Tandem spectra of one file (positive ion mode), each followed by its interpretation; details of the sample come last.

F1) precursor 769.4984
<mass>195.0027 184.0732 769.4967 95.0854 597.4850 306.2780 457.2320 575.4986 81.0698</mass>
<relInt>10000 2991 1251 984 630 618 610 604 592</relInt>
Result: Likely formula C40H75O10P ([M+Na]+, ion C40H75NaO10P+). This scan alone may not settle the call. (p = 0.87). RT = 7.9 min.
Peaks: 81.0698 C6H9+; 95.0854 C7H11+; 184.0732 C9H12O4+•; 195.0027 C3H9NaO6P+; 457.2320 C21H39NaO7P+; 575.4986 C35H68NaO4+ loss of C5H7O6P; 769.4967 C40H75NaO10P+ precursor

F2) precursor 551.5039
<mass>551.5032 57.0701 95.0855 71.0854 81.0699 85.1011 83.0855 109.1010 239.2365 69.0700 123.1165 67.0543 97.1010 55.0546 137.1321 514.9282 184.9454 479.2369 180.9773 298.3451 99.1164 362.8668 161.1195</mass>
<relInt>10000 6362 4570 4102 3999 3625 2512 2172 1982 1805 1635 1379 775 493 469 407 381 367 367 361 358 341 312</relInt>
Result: Tentative composition C35H67O4+. RT = 8.0 min.
Peaks: 55.0546 C4H7+; 57.0701 C4H9+; 67.0543 C5H7+; 69.0700 C5H9+; 71.0854 C5H11+; 81.0699 C6H9+; 83.0855 C6H11+; 85.1011 C6H13+; 95.0855 C7H11+; 97.1010 C7H13+; 99.1164 C7H15+; 109.1010 C8H13+; 123.1165 C9H15+; 137.1321 C10H17+; 239.2365 C16H31O+; 551.5032 C35H67O4+ precursor

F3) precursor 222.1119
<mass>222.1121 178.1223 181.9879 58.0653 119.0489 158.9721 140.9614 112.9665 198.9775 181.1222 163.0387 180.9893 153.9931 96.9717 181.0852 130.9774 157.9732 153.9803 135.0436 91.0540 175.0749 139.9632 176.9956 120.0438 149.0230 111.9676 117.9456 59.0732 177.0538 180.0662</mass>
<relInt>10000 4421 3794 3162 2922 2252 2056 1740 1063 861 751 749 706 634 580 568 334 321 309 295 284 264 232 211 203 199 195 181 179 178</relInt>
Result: Composition C12H16NO3+; not identified further. This scan alone may not settle the call. RT = 8.1 min

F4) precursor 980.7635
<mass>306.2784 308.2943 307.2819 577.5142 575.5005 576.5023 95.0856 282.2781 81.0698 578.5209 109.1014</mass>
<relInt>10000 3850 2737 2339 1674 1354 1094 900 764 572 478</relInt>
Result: By mass alone: 95.0856 C7H11+, 81.0698 C6H9+. No formula scored well. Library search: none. RT = 8.2 min

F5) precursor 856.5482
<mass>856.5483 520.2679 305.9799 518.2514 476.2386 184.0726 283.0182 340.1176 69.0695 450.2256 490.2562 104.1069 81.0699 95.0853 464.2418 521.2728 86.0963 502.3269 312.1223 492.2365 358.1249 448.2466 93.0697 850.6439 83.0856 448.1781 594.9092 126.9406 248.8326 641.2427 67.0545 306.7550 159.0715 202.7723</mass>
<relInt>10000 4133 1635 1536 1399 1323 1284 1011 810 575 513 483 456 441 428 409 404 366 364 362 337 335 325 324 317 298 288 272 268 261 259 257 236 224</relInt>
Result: By mass alone: 104.1069 C5H14NO+, 95.0853 C7H11+, 93.0697 C7H9+, 86.0963 C5H12N+, 83.0856 C6H11+, 81.0699 C6H9+, 69.0695 C5H9+, 67.0545 C5H7+. No formula scored well. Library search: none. RT = 8.3 min

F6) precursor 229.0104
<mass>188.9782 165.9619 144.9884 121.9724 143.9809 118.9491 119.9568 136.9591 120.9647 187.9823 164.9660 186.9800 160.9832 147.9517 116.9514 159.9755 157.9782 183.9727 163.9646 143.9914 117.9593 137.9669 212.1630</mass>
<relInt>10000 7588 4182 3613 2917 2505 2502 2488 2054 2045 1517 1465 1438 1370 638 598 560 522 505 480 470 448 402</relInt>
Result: Likely inorganic or metal-containing ion. (p = 0.80). RT = 8.4 min

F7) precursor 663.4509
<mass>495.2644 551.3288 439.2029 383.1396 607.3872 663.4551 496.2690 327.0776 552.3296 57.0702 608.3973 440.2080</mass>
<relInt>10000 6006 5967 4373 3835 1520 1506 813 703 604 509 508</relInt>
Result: [M+H]+ of C42H63O4P; probably Tris(2,4-di-tert-butylphenyl)phosphate, CC(C)(C)c1ccc(OP(=O)(Oc2ccc(C(C)(C)C)cc2C(C)(C)C)Oc2ccc(C(C)(C)C)cc2C(C)(C)C)c(C(C)(C)C)c1 or a near isomer. Class: Organic phosphoric acids and derivatives. (p = 0.75). RT = 8.4 min.
Peaks: 57.0702 C4H9+; 327.0776 C18H16O4P+; 383.1396 C22H24O4P+; 439.2029 C26H32O4P+; 495.2644 C30H40O4P+ loss of C12H24; 551.3288 C34H48O4P+ loss of C8H16; 663.4551 C42H64O4P+ precursor
Chance of each structure for C42H63O4P [M+H]+: Tris(2,4-di-tert-butylphenyl)phosphate, CC(C)(C)c1ccc(OP(=O)(Oc2ccc(C(C)(C)C)cc2C(C)(C)C)Oc2ccc(C(C)(C)C)cc2C(C)(C)C)c(C(C)(C)C)c1, p=0.42; not listed, p=0.58

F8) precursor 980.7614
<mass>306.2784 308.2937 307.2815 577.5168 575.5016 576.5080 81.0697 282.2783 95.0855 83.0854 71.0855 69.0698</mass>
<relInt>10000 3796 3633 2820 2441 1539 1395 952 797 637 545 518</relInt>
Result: By mass alone: 95.0855 C7H11+, 83.0854 C6H11+, 81.0697 C6H9+, 71.0855 C5H11+, 69.0698 C5H9+. No formula scored well. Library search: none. RT = 8.6 min

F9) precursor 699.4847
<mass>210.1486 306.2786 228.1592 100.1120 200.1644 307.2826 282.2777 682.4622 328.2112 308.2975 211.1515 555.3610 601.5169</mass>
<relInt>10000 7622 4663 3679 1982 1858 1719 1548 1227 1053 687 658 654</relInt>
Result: [M+NH4]+ of C36H63N3O9; a weak lead is Enniatin A, CCC(C)C1C(=O)OC(C(C)C)C(=O)N(C)C(C(C)CC)C(=O)OC(C(C)C)C(=O)N(C)C(C(C)CC)C(=O)OC(C(C)C)C(=O)N1C or something close to it. (p = 0.53). RT = 8.7 min.
Peaks: 100.1120 C6H14N+; 200.1644 C11H22NO2+; 210.1486 C12H20NO2+; 228.1592 C12H22NO3+; 282.2777 C18H36NO+; 306.2786 C20H36NO+; 328.2112 C17H30NO5+; 555.3610 C29H51N2O8+ loss of C7H16N2O; 682.4622 C36H64N3O9+ loss of NH3
Chance of each structure for C36H63N3O9 [M+NH4]+: Enniatin A, CCC(C)C1C(=O)OC(C(C)C)C(=O)N(C)C(C(C)CC)C(=O)OC(C(C)C)C(=O)N(C)C(C(C)CC)C(=O)OC(C(C)C)C(=O)N1C, p=0.53; Enniatin C, CC(C)CC1C(=O)OC(C(C)C)C(=O)N(C)C(CC(C)C)C(=O)OC(C(C)C)C(=O)N(C)C(CC(C)C)C(=O)OC(C(C)C)C(=O)N1C, p=0.04; not listed, p=0.43

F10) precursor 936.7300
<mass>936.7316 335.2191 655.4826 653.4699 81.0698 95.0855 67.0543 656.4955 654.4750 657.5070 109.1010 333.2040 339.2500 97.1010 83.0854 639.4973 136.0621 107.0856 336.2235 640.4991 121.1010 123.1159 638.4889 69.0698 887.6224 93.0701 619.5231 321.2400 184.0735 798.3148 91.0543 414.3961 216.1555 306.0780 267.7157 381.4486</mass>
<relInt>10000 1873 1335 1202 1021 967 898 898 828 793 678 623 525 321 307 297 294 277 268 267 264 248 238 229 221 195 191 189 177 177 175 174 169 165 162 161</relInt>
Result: By mass alone: 121.1010 C9H13+, 109.1010 C8H13+, 107.0856 C8H11+, 97.1010 C7H13+, 95.0855 C7H11+, 93.0701 C7H9+, 91.0543 C7H7+, 83.0854 C6H11+, 81.0698 C6H9+, 69.0698 C5H9+, 67.0543 C5H7+. No formula scored well. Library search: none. RT = 8.8 min

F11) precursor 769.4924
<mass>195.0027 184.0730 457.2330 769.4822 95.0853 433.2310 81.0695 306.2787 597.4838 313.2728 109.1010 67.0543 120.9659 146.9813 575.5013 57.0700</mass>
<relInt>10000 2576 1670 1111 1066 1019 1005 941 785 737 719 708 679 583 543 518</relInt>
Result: By mass alone: 109.1010 C8H13+, 95.0853 C7H11+, 81.0695 C6H9+, 67.0543 C5H7+, 57.0700 C4H9+. No formula scored well. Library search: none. RT = 8.9 min

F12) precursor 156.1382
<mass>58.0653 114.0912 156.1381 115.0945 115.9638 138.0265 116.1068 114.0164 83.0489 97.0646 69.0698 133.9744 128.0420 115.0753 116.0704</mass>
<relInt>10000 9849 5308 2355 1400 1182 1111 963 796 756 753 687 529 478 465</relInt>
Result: Likely formula C9H17NO ([M+H]+, ion C9H18NO+). (p = 0.79). RT = 9.0 min.
Peaks: 58.0653 C3H8N+ loss of C6H10O; 69.0698 C5H9+ loss of C4H9NO; 83.0489 C5H7O+ loss of C4H11N; 97.0646 C6H9O+ loss of C3H9N; 114.0912 C6H12NO+ loss of C3H6; 116.1068 C6H14NO+ loss of C3H4; 156.1381 C9H18NO+ precursor
Chance of each structure for C9H17NO [M+H]+: Triacetonamine, CC1(C)CC(=O)CC(C)(C)N1, p=0.30; 3-amino-3,5,5-trimethylcyclohexan-1-one, CC1(C)CC(=O)CC(C)(N)C1, p=0.18; not listed, p=0.52

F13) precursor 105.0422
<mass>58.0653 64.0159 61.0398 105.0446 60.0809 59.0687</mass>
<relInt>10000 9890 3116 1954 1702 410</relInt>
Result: No formula scored well. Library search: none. RT = 9.0 min

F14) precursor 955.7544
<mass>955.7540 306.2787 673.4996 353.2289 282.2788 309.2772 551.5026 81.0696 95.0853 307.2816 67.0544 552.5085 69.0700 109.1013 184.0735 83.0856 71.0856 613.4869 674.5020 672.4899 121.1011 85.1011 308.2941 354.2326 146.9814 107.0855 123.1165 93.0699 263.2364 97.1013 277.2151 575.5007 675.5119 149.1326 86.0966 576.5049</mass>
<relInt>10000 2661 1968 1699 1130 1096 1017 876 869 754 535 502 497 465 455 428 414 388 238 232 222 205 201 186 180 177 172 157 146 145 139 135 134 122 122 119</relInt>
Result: Tentative composition C57H104NaO9+. (p = 0.55). RT = 9.0 min.
Peaks: 67.0544 C5H7+; 69.0700 C5H9+; 71.0856 C5H11+; 81.0696 C6H9+; 83.0856 C6H11+; 85.1011 C6H13+; 93.0699 C7H9+; 95.0853 C7H11+; 97.1013 C7H13+; 107.0855 C8H11+; 109.1013 C8H13+; 121.1011 C9H13+; 123.1165 C9H15+; 149.1326 C11H17+; 184.0735 C9H12O4+•; 263.2364 C18H31O+; 277.2151 C18H29O2+; 353.2289 C18H34NaO5+; 673.4996 C39H70NaO7+; 955.7540 C57H104NaO9+ precursor

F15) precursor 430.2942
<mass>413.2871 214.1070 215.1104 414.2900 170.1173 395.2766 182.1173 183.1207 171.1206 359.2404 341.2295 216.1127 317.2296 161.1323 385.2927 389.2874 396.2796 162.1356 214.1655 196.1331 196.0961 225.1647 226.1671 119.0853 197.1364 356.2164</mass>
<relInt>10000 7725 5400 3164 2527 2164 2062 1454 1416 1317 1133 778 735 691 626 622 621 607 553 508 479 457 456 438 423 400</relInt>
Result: Tentative composition C26H40NO4+. Much of the strong signal is not assigned to this ion. RT = 9.3 min

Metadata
Organism or sample type: Alternaria
Acquired on: Q Exactive
Study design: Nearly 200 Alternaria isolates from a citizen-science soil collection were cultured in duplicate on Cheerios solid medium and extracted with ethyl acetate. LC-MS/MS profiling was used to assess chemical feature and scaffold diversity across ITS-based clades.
Time: 3 weeks
Extract: ethyl acetate
Method: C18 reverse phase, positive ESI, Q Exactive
Material: fungal culture extract
Study: Chemical and Genetic Fungal Diversity
Keywords: LCMS, ALTERNARIA
MassIVE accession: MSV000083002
